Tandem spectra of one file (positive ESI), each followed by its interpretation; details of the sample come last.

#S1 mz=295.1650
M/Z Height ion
84.0443 11 C4H6NO+
84.0806 10 C5H10N+
86.0963 11 C5H12N+
119.0490 17 C8H7O+
120.0806 35 C8H10N+
136.0755 100 C8H10NO+
166.0861 14 C9H12NO2+
295.1643 15 precursor
What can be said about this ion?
[M+H]+ of C15H22N2O4; probably H-Tyr-Ile-OH, CCC(C)C(NC(=O)C(N)Cc1ccc(O)cc1)C(=O)O or a near isomer. Likely class: Carboxylic acids and derivatives. Elutes at 3.6 min.
Possible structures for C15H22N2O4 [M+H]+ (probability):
  H-Tyr-Leu-OH, CC(C)CC(NC(=O)C(N)Cc1ccc(O)cc1)C(=O)O (11%)
  H-Tyr-Ile-OH, CCC(C)C(NC(=O)C(N)Cc1ccc(O)cc1)C(=O)O (7%)
  something else (82%)

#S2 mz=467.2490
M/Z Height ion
84.0806 24 C5H10N+
86.0963 11 C5H12N+
125.0707 4 C6H9N2O+
191.1176 15 C11H15N2O+
193.1335 5 C11H17N2O+
252.1703 4 C13H22N3O2+
318.2172 9 C18H28N3O2+
362.2059 16 C19H28N3O4+
425.2381 6 C20H33N4O6+ (loss of C2H2O)
467.2491 100 precursor
Annotation?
Tentative composition C22H35N4O7+. Likely class: Carboxylic acids and derivatives. Elutes at 3.5 min.
Possible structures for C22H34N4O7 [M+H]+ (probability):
  CC(=O)NC(CCCCN=c1ccn(CCCCC(NC(C)=O)C(=O)O)c(C)c1O)C(=O)O (11%)
  something else (89%)

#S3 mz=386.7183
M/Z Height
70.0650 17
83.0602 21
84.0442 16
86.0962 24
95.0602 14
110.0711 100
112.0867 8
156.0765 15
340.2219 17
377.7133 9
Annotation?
By mass alone: 156.0765 C6H10N3O2+, 112.0867 C5H10N3+, 110.0711 C5H8N3+, 95.0602 C5H7N2+, 86.0962 C5H12N+, 84.0442 C4H6NO+, 83.0602 C4H7N2+, 70.0650 C4H8N+. Elutes at 3.5 min.

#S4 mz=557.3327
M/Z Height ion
70.0650 26 C4H8N+
72.0806 9 C4H10N+
84.0807 23 C5H10N+
112.1119 31 C7H14N+
123.0438 13 C7H7O2+
129.1383 12 C7H17N2+
163.0751 16 C10H11O2+
191.0699 87 C11H11O3+
248.1279 9 C14H18NO3+
557.3303 100 precursor
Identity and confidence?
Likely formula C30H44N4O6 ([M+H]+, ion C30H45N4O6+). Elutes at 3.6 min.
Possible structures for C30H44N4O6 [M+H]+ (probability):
  COc1ccc(C=CC(=O)NCCCNCCCCN(CCCN)C(=O)CCc2ccc(O)c(O)c2)cc1OC (in silico) (6%)
  COc1ccc(C=CC(=O)NCCCNCCCCNCCCNC(=O)CCc2ccc(O)c(O)c2)cc1OC (in silico) (5%)
  something else (89%)

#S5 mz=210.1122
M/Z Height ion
69.0698 12 C5H9+
73.0281 5 C3H5O2+
73.0645 4 C4H9O+
96.0442 76 C5H6NO+
162.0547 31 C9H8NO2+ (loss of C2H8O)
163.0582 13
164.0602 51
192.0547 4
210.1120 100 precursor
Best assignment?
Tentative composition C11H16NO3+. Elutes at 3.6 min.
Possible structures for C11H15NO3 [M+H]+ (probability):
  2-(3-hydroxypyridin-1-ium-1-yl)-4-methylpentanoate, CC(C)CC(C(=O)[O-])[n+]1cccc(O)c1 (14%)
  something else (86%)

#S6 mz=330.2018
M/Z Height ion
70.0650 39 C4H8N+
74.0599 11 C3H8NO+
86.0962 15 C5H12N+
105.0571 25 C7H7N+•
116.0704 34 C5H10NO2+
132.0442 100 C8H6NO+
137.0470 10 C7H7NO2+•
187.1437 19 C9H19N2O2+
215.1388 8 C10H19N2O3+
244.1075 21
Best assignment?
Likely formula C15H27N3O5 ([M+H]+, ion C15H28N3O5+). Likely class: Carboxylic acids and derivatives. Elutes at 3.6 min.
Possible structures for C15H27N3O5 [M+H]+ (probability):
  Thr-Leu-Pro, CC(C)CC(NC(=O)C(N)C(C)O)C(=O)N1CCCC1C(=O)O (9%)
  Thr-Ile-Pro, CCC(C)C(NC(=O)C(N)C(C)O)C(=O)N1CCCC1C(=O)O (9%)
  something else (82%)

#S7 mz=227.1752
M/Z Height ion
55.0544 13 C4H7+
83.0854 8 C6H11+
85.0647 5 C5H9O+
86.0962 6 C5H12N+
100.1119 100 C6H14N+
181.1451 5
209.1646 15 C12H21N2O+ (loss of H2O)
227.1744 40 precursor
Which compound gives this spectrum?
Tentative composition C12H23N2O2+. Elutes at 3.6 min.

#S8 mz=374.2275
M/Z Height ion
69.0698 5 C5H9+
72.0807 5 C4H10N+
84.0806 4 C5H10N+
86.0962 100 C5H12N+
130.0496 4 C5H8NO3+
148.0603 7 C5H10NO4+
199.1802 22 C11H23N2O+
227.1749 18 C12H23N2O2+
261.1436 8 C11H21N2O5+
Annotation?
Tentatively Ile-Ile-Glu, CCC(C)C(N)C(=O)NC(C(=O)NC(CCC(=O)O)C(=O)O)C(C)CC or a related isomer (C17H31N3O6, [M+H]+). Elutes at 3.5 min.
Possible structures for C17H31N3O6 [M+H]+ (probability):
  Ile-Ile-Glu, CCC(C)C(N)C(=O)NC(C(=O)NC(CCC(=O)O)C(=O)O)C(C)CC (17%)
  Leu-Leu-Glu, CC(C)CC(N)C(=O)NC(CC(C)C)C(=O)NC(CCC(=O)O)C(=O)O (10%)
  Ile-Leu-Glu, CCC(C)C(N)C(=O)NC(CC(C)C)C(=O)NC(CCC(=O)O)C(=O)O (7%)
  Leu-Ile-Glu, CCC(C)C(NC(=O)C(N)CC(C)C)C(=O)NC(CCC(=O)O)C(=O)O (5%)
  something else (61%)

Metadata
Species: Mus musculus
Mass spectrometer: Q Exactive
Preparation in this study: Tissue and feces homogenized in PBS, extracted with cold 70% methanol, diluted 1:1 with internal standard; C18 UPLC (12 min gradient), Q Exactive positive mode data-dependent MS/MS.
Extract: 70% methanol
Material: feces
Genotype: wild type
Project: BAAT knockout mouse metabolome
